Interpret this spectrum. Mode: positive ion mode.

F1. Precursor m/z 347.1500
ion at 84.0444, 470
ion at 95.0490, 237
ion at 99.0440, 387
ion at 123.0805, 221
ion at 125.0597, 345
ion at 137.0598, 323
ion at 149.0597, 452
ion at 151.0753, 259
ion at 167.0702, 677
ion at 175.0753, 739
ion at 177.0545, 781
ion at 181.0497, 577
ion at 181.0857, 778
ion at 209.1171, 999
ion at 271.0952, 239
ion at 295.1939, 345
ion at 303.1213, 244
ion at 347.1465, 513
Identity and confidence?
Small ions: 84.0444 C4H6NO+. Candidate ion formulas, none certain: C20H19N4O2+ (95% of fragment height). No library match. Retention time: 146 s.

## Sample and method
Sample origin: Homo sapiens
Acquired on: Q Exactive
Preparation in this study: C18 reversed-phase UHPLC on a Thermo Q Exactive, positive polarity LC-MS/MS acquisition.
Material: feces
Method: C18 RP-UHPLC, positive mode, Q Exactive
Dataset: ONR HumanStudy
Tags: Sleep
Repository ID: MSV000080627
